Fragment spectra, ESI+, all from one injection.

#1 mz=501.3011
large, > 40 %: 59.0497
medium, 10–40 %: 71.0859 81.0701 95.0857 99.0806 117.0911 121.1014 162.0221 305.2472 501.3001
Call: Fragments with one fitting formula: 121.1014 C9H13+, 95.0857 C7H11+, 81.0701 C6H9+, 71.0859 C5H11+, 59.0497 C3H7O+. Candidate ion formulas, none certain: C25H45N2O6S+ (96% of fragment height). RT = 4.7 min

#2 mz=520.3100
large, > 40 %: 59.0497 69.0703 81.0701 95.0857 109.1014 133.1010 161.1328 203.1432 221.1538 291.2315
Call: Candidate ion formulas, none certain: C29H46NO5S+ (100% of fragment height); C25H46NO10+ (100% of fragment height). If C29H46NO5S+: main product ions: 291.2315 C19H31O2+, 221.1538 C14H21O2+, 203.1432 C14H19O+, 161.1328 C12H17+, 133.1010 C10H13+, 109.1014 C8H13+, 95.0857 C7H11+, 81.0701 C6H9+, 69.0703 C5H9+, 59.0497 C3H7O+. RT = 4.5 min

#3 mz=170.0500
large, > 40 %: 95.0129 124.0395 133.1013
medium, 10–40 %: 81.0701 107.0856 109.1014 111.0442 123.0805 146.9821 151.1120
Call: Fragments with one fitting formula: 107.0856 C8H11+, 81.0701 C6H9+. RT = 8.1 min

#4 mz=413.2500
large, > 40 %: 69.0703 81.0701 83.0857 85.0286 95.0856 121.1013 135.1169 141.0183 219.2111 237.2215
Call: Ion formula probably C20H38NaO7+. This ion alone may not settle the call. Confidence 0.66. RT = 4.6 min.
Peak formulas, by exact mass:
69.0703 C5H9+
81.0701 C6H9+
83.0857 C6H11+
85.0286 C4H5O2+
95.0856 C7H11+
121.1013 C9H13+
135.1169 C10H15+
141.0183 C6H5O4+
219.2111 C16H27+
237.2215 C16H29O+

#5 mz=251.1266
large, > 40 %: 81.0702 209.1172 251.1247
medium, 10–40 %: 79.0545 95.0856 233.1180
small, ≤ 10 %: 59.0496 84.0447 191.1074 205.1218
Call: Mass differences fit C2H2O to 209.1172, CH2O2 to 205.1218. Candidate ion formulas, none certain: C14H19O4+ (75% of fragment height). The first would be C14H18O4 as [M+H]+. If C14H19O4+: assigned ions: 233.1180 C14H17O3+, 209.1172 C12H17O3+, 205.1218 C13H17O2+, 191.1074 C12H15O2+, 95.0856 C7H11+, 81.0702 C6H9+, 79.0545 C6H7+, 59.0496 C3H7O+. RT = 6.7 min

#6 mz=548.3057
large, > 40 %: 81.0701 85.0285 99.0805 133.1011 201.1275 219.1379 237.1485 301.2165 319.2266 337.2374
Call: Likely formula C26H42O11 ([M+NH4]+, ion C26H46NO11+). A better scan would help confirm this. Confidence 0.86. RT = 4.4 min.
Peak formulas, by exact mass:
81.0701 C6H9+
85.0285 C4H5O2+
99.0805 C6H11O+
133.1011 C10H13+
201.1275 C14H17O+
219.1379 C14H19O2+
237.1485 C14H21O3+
301.2165 C20H29O2+
319.2266 C20H31O3+
337.2374 C20H33O4+

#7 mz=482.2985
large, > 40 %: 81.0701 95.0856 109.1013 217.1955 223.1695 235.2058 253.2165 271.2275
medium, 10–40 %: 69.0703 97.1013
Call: Likely formula C22H40O10 ([M+NH4]+, ion C22H44NO10+). Confidence 0.80. RT = 4.0 min.
Peak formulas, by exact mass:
69.0703 C5H9+
81.0701 C6H9+
95.0856 C7H11+
97.1013 C7H13+
109.1013 C8H13+
217.1955 C16H25+
223.1695 C14H23O2+
235.2058 C16H27O+
253.2165 C16H29O2+
271.2275 C16H31O3+

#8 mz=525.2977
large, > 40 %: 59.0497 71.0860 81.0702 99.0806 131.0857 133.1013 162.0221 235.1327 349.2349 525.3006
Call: Fragments with one fitting formula: 133.1013 C10H13+, 131.0857 C10H11+, 99.0806 C6H11O+, 81.0702 C6H9+, 71.0860 C5H11+, 59.0497 C3H7O+. Candidate ion formulas, none certain: C27H45N2O6S+ (100% of fragment height). RT = 4.7 min

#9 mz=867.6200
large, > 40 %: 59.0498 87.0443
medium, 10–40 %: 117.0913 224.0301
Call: Fragments with one fitting formula: 117.0913 C6H13O2+, 87.0443 C4H7O2+, 59.0498 C3H7O+. RT = 7.6 min

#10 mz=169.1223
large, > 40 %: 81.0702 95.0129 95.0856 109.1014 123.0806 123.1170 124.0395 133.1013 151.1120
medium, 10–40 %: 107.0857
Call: Mass differences fit H2O to 151.1120, 2 H2O to 133.1013, C2H6O to 123.0806, C2H4O2 to 109.1014. Fragments with one fitting formula: 151.1120 C10H15O+, 123.1170 C9H15+, 109.1014 C8H13+, 107.0857 C8H11+, 95.0856 C7H11+, 81.0702 C6H9+. RT = 8.1 min

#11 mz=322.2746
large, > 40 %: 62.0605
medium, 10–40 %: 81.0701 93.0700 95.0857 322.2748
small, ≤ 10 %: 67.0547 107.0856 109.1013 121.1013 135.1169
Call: A weak lead: NAE 18:3, C20H35NO2, [M+H]+. Confidence 0.96. RT = 4.0 min.
Peak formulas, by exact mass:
62.0605 C2H8NO+
67.0547 C5H7+
81.0701 C6H9+
93.0700 C7H9+
95.0857 C7H11+
107.0856 C8H11+
109.1013 C8H13+
121.1013 C9H13+
135.1169 C10H15+
322.2748 C20H36NO2+ precursor

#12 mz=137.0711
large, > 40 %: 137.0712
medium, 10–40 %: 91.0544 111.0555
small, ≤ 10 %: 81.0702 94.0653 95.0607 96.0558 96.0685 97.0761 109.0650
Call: The ion is C7H9N2O+. Confidence 0.99. RT = 7.1 min.
Peak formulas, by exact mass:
81.0702 C6H9+ (CN2O lost)
94.0653 C6H8N+ (HNCO lost)
95.0607 C5H7N2+ (C2H2O lost)
111.0555 C5H7N2O+ (C2H2 lost)
137.0712 C7H9N2O+ precursor

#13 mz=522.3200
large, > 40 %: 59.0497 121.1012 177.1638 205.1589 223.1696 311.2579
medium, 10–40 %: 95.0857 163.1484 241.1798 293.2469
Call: Fragments with one fitting formula: 163.1484 C12H19+, 121.1012 C9H13+, 95.0857 C7H11+, 59.0497 C3H7O+. Candidate ion formulas, none certain: C32H44NO5+ (95% of fragment height). RT = 4.8 min

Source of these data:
Organism: Homo sapiens
MS platform: Q Exactive
This injection: material: urine; clinical group: healthy; extract: methanol; method: C18 positive ESI, Q Exactive
Dataset: Amerindians UrbanizationGradient
Tags: feces, urine, skin, urban
